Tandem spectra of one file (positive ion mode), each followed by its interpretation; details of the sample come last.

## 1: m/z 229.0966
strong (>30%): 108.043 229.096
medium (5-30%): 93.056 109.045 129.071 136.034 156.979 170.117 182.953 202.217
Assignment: Ion C13H13N2O2+, likely [M+H]+ of C13H12N2O2; structure open. RT 12.0 min.
Possible structures for C13H12N2O2 [M+H]+ (probability): 2-amino-5-(4-aminophenoxy)benzaldehyde, Nc1ccc(Oc2ccc(N)c(C=O)c2)cc1, p=0.09; N-[4-(4-aminophenoxy)phenyl]formamide, Nc1ccc(Oc2ccc(NC=O)cc2)cc1 (in silico), p=0.07; other, p=0.84

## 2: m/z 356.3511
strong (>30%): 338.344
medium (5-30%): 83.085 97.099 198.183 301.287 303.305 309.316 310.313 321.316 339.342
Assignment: Ion formula C22H46NO2+; adduct and structure open. RT 12.2 min.

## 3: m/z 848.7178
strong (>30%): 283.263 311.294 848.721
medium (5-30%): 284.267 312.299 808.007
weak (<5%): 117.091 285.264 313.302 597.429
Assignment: Tentatively CCCCCCCCCCCCCCCCCC(=O)OCCOCCOCCOCCOCCOCCOCCOC(=O)CCCCCCCCCCCCCCC or a related isomer (C48H94O10, [M+NH4]+). Likely class: Glycerolipids. RT 12.2 min.
Possible structures for C48H94O10 [M+NH4]+ (probability): CCCCCCCCCCCCCCCCCC(=O)OCCOCCOCCOCCOCCOCCOCCOC(=O)CCCCCCCCCCCCCCC, p=0.49; other, p=0.51

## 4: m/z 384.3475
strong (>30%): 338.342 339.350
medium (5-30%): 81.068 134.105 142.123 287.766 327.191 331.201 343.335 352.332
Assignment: Mass differences fit CH2O2 to 338.342. Ion formula C23H46NO3+; adduct and structure open. RT 12.3 min.

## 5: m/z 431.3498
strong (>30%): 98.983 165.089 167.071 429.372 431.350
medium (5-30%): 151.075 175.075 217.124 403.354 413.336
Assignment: Mass differences fit CO to 403.354. Ion formula C26H48NaO3+; adduct and structure open. This ion alone may not settle the call. RT 12.4 min.

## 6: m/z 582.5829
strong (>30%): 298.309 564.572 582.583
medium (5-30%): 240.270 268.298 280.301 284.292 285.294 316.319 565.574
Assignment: Mass differences fit H2O to 564.572. Ion formula C37H76NO3+; adduct and structure open. RT 12.4 min.

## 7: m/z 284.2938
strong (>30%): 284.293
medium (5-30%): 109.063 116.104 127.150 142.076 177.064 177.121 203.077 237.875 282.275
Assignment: Ion formula probably C18H38NO+. Possibly formed in the source. RT 12.4 min.

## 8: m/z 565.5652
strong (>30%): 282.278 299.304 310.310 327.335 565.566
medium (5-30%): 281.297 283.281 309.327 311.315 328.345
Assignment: Tentatively N-[2-(hexadecanoylamino)ethyl]octadecanamide, CCCCCCCCCCCCCCCCCC(=O)NCCNC(=O)CCCCCCCCCCCCCCC or a related isomer (C36H72N2O2, [M+H]+). RT 12.5 min.
Possible structures for C36H72N2O2 [M+H]+ (probability): N-[2-(hexadecanoylamino)ethyl]octadecanamide, CCCCCCCCCCCCCCCCCC(=O)NCCNC(=O)CCCCCCCCCCCCCCC, p=0.42; other, p=0.58

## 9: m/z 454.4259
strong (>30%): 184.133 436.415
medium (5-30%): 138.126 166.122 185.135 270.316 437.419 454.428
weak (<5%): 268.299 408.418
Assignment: Mass differences fit H2O to 436.415. Ion formula C28H56NO3+; adduct and structure open. RT 12.5 min.

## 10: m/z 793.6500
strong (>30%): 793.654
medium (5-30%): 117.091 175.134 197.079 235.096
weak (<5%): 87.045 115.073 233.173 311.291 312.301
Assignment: Low-mass fragments fit 117.091 C6H13O2+. Formula: undetermined. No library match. RT 12.6 min.

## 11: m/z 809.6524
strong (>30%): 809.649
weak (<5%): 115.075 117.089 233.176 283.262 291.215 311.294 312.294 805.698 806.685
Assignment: Low-mass fragments fit 115.075 C6H11O2+. Formula: undetermined. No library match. RT 12.6 min.

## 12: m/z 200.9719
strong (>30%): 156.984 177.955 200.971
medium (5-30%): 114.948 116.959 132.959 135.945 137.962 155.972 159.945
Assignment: Reads as inorganic or metal-containing ion. RT 12.9 min.

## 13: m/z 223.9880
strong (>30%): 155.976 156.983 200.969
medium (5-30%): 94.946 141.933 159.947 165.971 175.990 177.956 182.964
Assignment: Reads as inorganic or metal-containing ion. RT 12.9 min.

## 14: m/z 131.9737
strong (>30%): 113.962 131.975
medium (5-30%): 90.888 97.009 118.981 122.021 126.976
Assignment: Reads as inorganic or metal-containing ion. RT 13.0 min.

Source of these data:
Organism: Homo sapiens
Instrument: maXis
Sample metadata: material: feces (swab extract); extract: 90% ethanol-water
Data set: AMG Veg 500 09222016
Repository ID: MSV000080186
